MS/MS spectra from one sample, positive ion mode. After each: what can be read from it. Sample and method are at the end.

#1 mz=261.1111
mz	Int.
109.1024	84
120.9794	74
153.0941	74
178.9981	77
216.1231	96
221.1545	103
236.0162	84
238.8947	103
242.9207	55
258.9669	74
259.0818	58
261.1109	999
Tentative composition C13H18NaO4+. This ion alone may not settle the call. Eluted at 227 s.

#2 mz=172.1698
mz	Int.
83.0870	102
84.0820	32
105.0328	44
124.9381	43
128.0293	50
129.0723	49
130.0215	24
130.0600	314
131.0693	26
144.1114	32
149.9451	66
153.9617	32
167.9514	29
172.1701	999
Tentative composition C10H22NO+. Eluted at 341 s.

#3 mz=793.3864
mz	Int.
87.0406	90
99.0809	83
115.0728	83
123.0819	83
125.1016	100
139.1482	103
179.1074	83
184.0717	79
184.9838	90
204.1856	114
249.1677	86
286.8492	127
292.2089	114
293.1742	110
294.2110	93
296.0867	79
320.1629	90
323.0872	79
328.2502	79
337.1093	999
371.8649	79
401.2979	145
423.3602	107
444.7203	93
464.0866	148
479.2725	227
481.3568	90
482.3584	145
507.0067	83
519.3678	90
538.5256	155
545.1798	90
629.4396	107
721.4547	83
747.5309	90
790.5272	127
Small ions: 139.1482 C10H19+, 99.0809 C6H11O+. No confident formula. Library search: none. Eluted at 473 s.

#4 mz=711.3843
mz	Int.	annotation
123.0538	114
125.0991	60
138.9764	103
161.1341	60
176.7996	96
180.0939	56
180.9094	54
195.1045	85
198.0763	54
238.1785	58
247.2471	65
282.2845	45
296.8851	45
334.1378	45
337.1017	203
365.1396	148
366.1370	212
397.1459	60
401.8813	49
441.9481	54
449.2074	51	C22H35NaO6P+
467.2364	45	C19H41NaO9P+
500.0825	49
505.3322	45
583.1469	49
613.4072	999	C35H58NaO7+ loss of H3PO4
614.4100	344
615.3906	105
615.4382	67
688.1712	49
691.6002	60
707.4452	47
708.5210	56
708.5829	54
709.4523	54
709.6890	60
Tentative composition C35H61NaO11P+. Eluted at 429 s.

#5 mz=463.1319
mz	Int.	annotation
89.0615	121
91.0602	79
99.1148	72
121.0986	68
125.1000	77
167.0539	65	C6H12FO2S+
169.0516	79
184.2180	79
191.8900	79
195.9675	75	C5HF3NO2S+
199.1153	105	C11H19OS+
207.0321	166
207.9951	89
208.0355	84	C11H5F3N+
209.0129	105	C9H7NO3S+•
211.0111	86
223.0618	518	C14H9NO2+•
224.0652	114
225.0124	100
225.0447	663
227.0192	126
283.0310	161
283.1754	238
285.0077	91
297.0804	320	C20H10FN2+
298.0793	96
299.0649	999
300.0654	238
301.0561	79
355.0754	100	C21H14F3S+
356.0649	75
371.0984	114	C20H14F3N2O2+ loss of C3H8OS
374.0935	77
460.3189	98
460.7935	75
461.2222	72
Composition C23H22F3N2O3S+; not identified further. A better scan would help confirm this. Eluted at 414 s.

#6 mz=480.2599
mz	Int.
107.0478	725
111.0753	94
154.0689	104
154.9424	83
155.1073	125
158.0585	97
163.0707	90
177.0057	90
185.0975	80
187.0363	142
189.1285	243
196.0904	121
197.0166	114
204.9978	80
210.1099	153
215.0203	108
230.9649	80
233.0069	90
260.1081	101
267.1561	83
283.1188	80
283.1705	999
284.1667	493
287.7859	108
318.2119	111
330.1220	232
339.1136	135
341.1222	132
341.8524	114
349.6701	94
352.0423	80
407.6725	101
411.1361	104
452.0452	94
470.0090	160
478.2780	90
Composition C25H38NO8+; not identified further. A better scan would help confirm this. Eluted at 214 s.

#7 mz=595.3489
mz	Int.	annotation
79.0548	26	C6H7+
118.9596	32
127.0946	35
137.0983	28
166.0846	65	C7H10N4O+•
202.0515	35
211.0752	25	C14H11O2+
215.0241	44
255.1548	30	C9H23N2O6+
256.1408	25
271.1569	40	C17H21NO2+•
272.8630	32
277.1088	38	C16H13N4O+
281.1338	24
283.1702	29	C19H23O2+
295.1005	38	C21H13NO+•
303.1729	35	C22H23O+
338.1202	31
344.1710	29
345.1820	199	C19H25N2O4+
345.2393	25	C17H33N2O5+
346.1924	80
421.1028	24
433.9501	35
469.2648	34
470.2649	339	C26H36N3O5+
471.2734	60	C28H39O6+
471.6906	26
475.9399	25
510.1545	26
512.0947	26
547.7590	28
552.9482	25
573.0043	30
593.3287	61
595.3494	999	C33H47N4O6+ precursor
Tentative composition C33H47N4O6+. Eluted at 211 s.

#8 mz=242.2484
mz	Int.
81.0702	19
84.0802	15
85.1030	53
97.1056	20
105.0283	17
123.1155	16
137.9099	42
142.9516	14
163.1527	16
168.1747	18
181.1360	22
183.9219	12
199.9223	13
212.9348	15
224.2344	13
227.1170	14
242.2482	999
Tentative composition C15H32NO+. A better scan would help confirm this. Eluted at 452 s.

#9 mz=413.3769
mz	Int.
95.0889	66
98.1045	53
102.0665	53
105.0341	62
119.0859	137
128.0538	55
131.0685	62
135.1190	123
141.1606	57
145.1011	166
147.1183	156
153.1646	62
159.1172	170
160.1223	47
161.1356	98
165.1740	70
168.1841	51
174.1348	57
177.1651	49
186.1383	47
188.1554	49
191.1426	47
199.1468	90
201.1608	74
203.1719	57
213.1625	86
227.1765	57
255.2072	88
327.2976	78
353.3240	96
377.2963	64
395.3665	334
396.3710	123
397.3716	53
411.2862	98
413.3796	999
Composition C29H49O+; not identified further. Eluted at 404 s.

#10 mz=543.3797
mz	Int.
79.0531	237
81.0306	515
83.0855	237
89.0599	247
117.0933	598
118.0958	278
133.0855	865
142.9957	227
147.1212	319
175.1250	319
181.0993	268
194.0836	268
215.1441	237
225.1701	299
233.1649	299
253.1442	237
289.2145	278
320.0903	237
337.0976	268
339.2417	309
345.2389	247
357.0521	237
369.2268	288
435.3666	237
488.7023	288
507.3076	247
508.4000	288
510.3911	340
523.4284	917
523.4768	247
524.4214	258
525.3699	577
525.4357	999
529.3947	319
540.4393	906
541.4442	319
Losses from the precursor: H2O to 525.3699. Small ions: 89.0599 C4H9O2+, 83.0855 C6H11+. No confident formula. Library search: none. Eluted at 418 s.

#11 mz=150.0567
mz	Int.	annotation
95.0523	76
105.0336	999	C7H5O+ loss of CH3NO
106.0371	231
132.0057	76
140.9844	82
Tentative composition C8H8NO2+. Eluted at 219 s.

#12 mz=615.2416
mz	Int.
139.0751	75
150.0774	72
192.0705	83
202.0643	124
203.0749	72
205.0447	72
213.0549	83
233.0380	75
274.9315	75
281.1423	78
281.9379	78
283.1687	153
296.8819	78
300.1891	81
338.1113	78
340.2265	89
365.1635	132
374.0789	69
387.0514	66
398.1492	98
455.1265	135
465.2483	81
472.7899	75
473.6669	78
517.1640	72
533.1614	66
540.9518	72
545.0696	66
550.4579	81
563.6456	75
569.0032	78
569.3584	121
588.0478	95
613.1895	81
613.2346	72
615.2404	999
Tentative composition C30H40NaO12+. A better scan would help confirm this. Eluted at 209 s.

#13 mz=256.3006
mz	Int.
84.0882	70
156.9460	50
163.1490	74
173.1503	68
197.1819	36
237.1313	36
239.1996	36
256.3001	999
Tentative composition C17H38N+. A better scan would help confirm this. Eluted at 375 s.

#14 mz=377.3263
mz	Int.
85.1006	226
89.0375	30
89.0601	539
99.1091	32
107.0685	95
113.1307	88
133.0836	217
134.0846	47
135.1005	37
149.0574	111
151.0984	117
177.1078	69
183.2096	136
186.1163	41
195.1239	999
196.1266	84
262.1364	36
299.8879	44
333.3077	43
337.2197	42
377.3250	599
Tentative composition C21H45O5+. This ion alone may not settle the call. Eluted at 408 s.

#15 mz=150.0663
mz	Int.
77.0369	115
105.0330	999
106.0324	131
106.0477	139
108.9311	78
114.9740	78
Tentative composition C7H8N3O+. A better scan would help confirm this. Eluted at 291 s.

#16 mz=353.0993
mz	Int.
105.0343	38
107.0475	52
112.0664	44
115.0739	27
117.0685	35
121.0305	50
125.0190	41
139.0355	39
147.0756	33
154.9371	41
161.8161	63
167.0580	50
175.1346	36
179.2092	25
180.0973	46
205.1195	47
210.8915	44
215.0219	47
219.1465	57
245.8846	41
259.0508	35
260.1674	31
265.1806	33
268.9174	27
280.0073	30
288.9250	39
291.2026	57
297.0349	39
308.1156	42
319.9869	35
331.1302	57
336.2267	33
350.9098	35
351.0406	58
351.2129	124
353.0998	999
Tentative composition C18H18NaO6+. A better scan would help confirm this. Eluted at 267 s.

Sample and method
Source: Homo sapiens
MS platform: maXis
Study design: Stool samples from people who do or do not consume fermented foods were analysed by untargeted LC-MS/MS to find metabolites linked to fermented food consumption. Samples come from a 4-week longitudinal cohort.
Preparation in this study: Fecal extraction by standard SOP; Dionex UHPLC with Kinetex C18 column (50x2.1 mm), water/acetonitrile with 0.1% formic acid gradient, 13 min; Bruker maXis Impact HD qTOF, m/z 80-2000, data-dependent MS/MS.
Sample: material: feces
Dataset: Danone fermentation study
MassIVE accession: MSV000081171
